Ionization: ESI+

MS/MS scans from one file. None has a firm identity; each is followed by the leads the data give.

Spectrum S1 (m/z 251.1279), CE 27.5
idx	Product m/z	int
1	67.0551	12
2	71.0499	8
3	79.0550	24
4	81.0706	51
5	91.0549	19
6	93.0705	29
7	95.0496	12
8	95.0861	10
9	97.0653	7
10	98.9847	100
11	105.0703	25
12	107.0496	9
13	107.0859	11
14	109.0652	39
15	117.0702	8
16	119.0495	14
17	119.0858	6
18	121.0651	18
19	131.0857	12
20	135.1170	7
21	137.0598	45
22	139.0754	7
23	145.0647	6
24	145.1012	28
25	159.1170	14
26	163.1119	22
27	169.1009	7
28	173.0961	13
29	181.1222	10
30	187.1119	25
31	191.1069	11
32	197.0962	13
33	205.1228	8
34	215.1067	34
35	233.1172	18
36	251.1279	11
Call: Composition C14H19O4+; not identified further. (p = 1.00).
Annotated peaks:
- 67.0551 C5H7+
- 71.0499 C4H7O+
- 79.0550 C6H7+
- 81.0706 C6H9+
- 91.0549 C7H7+
- 93.0705 C7H9+
- 95.0496 C6H7O+
- 95.0861 C7H11+
- 97.0653 C6H9O+
- 105.0703 C8H9+
- 107.0496 C7H7O+
- 107.0859 C8H11+
- 109.0652 C7H9O+
- 117.0702 C9H9+
- 119.0495 C8H7O+
- 119.0858 C9H11+
- 121.0651 C8H9O+
- 131.0857 C10H11+
- 135.1170 C10H15+
- 137.0598 C8H9O2+
- 139.0754 C8H11O2+
- 145.0647 C10H9O+
- 145.1012 C11H13+
- 159.1170 C12H15+
- 163.1119 C11H15O+
- 169.1009 C13H13+
- 173.0961 C12H13O+
- 181.1222 C11H17O2+
- 187.1119 C13H15O+
- 191.1069 C12H15O2+
- 197.0962 C14H13O+
- 205.1228 C13H17O2+
- 215.1067 C14H15O2+
- 233.1172 C14H17O3+
- 251.1279 precursor

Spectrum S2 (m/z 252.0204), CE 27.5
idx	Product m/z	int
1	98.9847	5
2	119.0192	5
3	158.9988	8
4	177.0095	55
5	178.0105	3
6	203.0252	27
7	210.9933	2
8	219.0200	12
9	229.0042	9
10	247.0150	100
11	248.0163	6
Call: Reads as metal adduct ion. (p = 0.52)

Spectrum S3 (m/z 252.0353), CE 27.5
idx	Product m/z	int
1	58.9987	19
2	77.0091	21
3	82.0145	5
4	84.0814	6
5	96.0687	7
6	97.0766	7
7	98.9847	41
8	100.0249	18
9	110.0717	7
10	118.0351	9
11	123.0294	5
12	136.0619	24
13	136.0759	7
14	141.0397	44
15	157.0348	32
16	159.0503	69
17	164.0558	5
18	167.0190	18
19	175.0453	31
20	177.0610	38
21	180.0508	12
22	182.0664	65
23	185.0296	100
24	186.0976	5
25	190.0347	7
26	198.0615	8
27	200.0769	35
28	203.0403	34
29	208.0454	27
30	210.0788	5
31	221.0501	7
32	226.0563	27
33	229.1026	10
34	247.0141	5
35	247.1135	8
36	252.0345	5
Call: Precursor loses CO2 to 208.0454.

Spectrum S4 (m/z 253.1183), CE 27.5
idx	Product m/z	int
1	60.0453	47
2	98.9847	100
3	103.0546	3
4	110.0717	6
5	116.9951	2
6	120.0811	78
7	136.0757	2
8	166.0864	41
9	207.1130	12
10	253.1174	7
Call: Composition C12H17N2O4+; not identified further. (p = 1.00).
Annotated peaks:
- 60.0453 C2H6NO+
- 120.0811 C8H10N+
- 166.0864 C9H12NO2+
- 207.1130 C11H15N2O2+
- 253.1174 precursor

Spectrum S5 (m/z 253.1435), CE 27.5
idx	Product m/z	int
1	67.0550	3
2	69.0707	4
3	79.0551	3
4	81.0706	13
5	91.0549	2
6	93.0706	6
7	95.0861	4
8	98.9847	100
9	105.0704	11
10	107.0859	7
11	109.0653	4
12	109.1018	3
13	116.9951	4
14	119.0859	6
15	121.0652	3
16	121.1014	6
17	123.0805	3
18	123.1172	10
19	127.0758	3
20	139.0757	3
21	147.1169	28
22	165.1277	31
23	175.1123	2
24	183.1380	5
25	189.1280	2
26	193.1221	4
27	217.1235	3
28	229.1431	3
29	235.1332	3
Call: Composition C14H21O4+; not identified further. Much of the strong signal is not assigned to this ion.

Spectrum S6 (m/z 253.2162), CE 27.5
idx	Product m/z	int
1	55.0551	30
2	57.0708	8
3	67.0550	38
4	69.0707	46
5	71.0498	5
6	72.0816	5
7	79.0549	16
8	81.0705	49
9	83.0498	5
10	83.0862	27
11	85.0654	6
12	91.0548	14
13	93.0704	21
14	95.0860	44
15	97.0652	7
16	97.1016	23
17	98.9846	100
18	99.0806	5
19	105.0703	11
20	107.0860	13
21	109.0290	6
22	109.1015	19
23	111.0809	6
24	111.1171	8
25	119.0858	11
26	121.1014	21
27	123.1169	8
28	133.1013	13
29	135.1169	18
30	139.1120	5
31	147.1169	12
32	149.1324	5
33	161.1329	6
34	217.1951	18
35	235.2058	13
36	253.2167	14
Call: Composition C16H29O2+; not identified further. (p = 1.00).
Annotated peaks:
- 55.0551 C4H7+
- 57.0708 C4H9+
- 67.0550 C5H7+
- 69.0707 C5H9+
- 71.0498 C4H7O+
- 79.0549 C6H7+
- 81.0705 C6H9+
- 83.0498 C5H7O+
- 83.0862 C6H11+
- 85.0654 C5H9O+
- 91.0548 C7H7+
- 93.0704 C7H9+
- 95.0860 C7H11+
- 97.0652 C6H9O+
- 97.1016 C7H13+
- 99.0806 C6H11O+
- 105.0703 C8H9+
- 107.0860 C8H11+
- 109.1015 C8H13+
- 111.0809 C7H11O+
- 111.1171 C8H15+
- 119.0858 C9H11+
- 121.1014 C9H13+
- 123.1169 C9H15+
- 133.1013 C10H13+
- 135.1169 C10H15+
- 139.1120 C9H15O+
- 149.1324 C11H17+
- 217.1951 C16H25+
- 235.2058 C16H27O+
- 253.2167 precursor

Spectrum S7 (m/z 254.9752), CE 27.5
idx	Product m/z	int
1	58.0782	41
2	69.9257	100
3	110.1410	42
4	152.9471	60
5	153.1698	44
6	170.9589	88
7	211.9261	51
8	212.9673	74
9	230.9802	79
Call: Reads as inorganic or metal-containing ion. (p = 0.65)

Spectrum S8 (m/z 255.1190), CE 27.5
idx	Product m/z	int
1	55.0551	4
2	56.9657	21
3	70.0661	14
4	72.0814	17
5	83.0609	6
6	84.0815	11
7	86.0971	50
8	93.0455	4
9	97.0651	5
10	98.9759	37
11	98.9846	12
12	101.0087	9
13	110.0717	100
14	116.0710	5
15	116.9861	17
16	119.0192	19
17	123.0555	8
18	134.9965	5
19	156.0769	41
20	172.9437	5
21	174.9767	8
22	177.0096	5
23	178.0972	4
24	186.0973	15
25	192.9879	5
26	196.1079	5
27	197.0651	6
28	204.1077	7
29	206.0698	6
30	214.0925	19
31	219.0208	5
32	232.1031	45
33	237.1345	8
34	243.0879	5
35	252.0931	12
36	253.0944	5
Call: Fragments with one fitting formula: 156.0769 C6H10N3O2+, 110.0717 C5H8N3+. Often a marker: 110.0717 (histidine immonium); isomers are possible.

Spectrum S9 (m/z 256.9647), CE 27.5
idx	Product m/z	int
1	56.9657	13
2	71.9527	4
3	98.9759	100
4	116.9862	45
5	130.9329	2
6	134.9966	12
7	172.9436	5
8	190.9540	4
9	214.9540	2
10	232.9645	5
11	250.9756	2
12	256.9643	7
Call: Reads as inorganic or metal-containing ion. (p = 0.80)

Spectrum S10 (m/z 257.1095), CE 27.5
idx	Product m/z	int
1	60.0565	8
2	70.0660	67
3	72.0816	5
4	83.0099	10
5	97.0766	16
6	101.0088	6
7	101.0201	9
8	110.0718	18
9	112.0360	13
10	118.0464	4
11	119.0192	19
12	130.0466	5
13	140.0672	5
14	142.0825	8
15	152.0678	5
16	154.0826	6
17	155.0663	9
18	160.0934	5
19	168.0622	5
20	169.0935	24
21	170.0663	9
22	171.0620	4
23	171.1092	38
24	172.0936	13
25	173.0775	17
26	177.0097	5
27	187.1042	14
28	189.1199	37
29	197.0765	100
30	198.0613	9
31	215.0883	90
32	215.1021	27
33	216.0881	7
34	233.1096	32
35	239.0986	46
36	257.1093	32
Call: Precursor loses H2O to 239.0986, C3H2O3 to 171.1092. Fragments with one fitting formula: 97.0766 C5H9N2+.

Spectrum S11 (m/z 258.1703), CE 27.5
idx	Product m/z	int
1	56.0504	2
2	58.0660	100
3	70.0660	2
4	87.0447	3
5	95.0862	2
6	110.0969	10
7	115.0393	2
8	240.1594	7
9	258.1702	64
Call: Likely formula C13H23NO4 ([M+H]+, ion C13H24NO4+). (p = 0.79).
Annotated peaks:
- 58.0660 C3H8N+
- 110.0969 C7H12N+
- 240.1594 C13H22NO3+
- 258.1702 precursor

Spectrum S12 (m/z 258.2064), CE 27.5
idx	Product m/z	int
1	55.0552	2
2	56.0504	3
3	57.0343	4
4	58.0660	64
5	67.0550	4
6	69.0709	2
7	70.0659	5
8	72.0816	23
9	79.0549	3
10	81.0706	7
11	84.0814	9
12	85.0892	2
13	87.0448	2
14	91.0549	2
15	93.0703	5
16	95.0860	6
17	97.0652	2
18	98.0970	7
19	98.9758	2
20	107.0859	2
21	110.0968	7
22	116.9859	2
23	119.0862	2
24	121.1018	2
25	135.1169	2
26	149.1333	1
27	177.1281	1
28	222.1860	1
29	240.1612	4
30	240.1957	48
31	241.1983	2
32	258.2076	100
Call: Likely formula C14H27NO3 ([M+H]+, ion C14H28NO3+). (p = 0.84).
Annotated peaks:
- 56.0504 C3H6N+
- 57.0343 C3H5O+
- 58.0660 C3H8N+
- 67.0550 C5H7+
- 70.0659 C4H8N+
- 72.0816 C4H10N+
- 79.0549 C6H7+
- 81.0706 C6H9+
- 84.0814 C5H10N+
- 93.0703 C7H9+
- 95.0860 C7H11+
- 98.0970 C6H12N+
- 110.0968 C7H12N+
- 240.1957 C14H26NO2+
- 258.2076 precursor

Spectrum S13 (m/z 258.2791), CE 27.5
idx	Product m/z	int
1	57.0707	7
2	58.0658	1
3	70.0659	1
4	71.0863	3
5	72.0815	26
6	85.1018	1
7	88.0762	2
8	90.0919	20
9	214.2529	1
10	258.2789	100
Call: Tentatively dodecyl-(2-hydroxyethyl)-dimethylazanium, CCCCCCCCCCCC[N+](C)(C)CCO or a related isomer (C16H36NO, [M]+). Class: Organonitrogen compounds. (p = 0.68).
Annotated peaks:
- 57.0707 C4H9+
- 58.0658 C3H8N+
- 70.0659 C4H8N+
- 71.0863 C5H11+
- 72.0815 C4H10N+
- 88.0762 C4H10NO+
- 90.0919 C4H12NO+
- 214.2529 C14H32N+
- 258.2789 precursor
Possible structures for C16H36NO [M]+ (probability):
- dodecyl-(2-hydroxyethyl)-dimethylazanium, CCCCCCCCCCCC[N+](C)(C)CCO 0.68
- not listed 0.32

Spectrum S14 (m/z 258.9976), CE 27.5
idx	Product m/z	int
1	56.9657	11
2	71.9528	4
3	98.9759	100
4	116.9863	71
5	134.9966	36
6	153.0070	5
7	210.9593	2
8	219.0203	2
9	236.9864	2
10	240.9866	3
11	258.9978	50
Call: Reads as inorganic or metal-containing ion. (p = 0.80)

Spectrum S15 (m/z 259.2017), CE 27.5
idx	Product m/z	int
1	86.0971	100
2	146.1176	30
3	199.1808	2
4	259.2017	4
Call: Tentatively Leu-leu-ome, COC(=O)C(CC(C)C)NC(=O)C(N)CC(C)C or a related isomer (C13H26N2O3, [M+H]+). (p = 0.52).
Annotated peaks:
- 86.0971 C5H12N+
- 146.1176 C7H16NO2+
- 259.2017 precursor
Possible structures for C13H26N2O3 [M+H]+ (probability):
- Leu-leu-ome, COC(=O)C(CC(C)C)NC(=O)C(N)CC(C)C 0.52
- not listed 0.48

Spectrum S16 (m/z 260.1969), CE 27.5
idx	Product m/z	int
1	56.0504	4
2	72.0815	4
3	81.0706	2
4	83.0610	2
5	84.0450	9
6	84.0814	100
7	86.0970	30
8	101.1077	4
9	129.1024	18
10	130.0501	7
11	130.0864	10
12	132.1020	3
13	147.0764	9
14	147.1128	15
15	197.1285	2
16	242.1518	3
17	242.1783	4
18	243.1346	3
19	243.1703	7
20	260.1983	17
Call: Tentatively H-Lys-Leu-OH, CC(C)CC(NC(=O)C(N)CCCCN)C(=O)O or a related isomer (C12H25N3O3, [M+H]+). (p = 0.55).
Annotated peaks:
- 84.0450 C4H6NO+
- 84.0814 C5H10N+
- 86.0970 C5H12N+
- 129.1024 C6H13N2O+
- 130.0501 C5H8NO3+
- 130.0864 C6H12NO2+
- 147.0764 C5H11N2O3+
- 147.1128 C6H15N2O2+
- 243.1703 C12H23N2O3+
- 260.1983 precursor
Possible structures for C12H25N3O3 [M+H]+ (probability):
- H-Lys-Leu-OH, CC(C)CC(NC(=O)C(N)CCCCN)C(=O)O 0.55
- Lysyl-Isoleucine, CCC(C)C(NC(=O)C(N)CCCCN)C(=O)O 0.04
- not listed 0.41
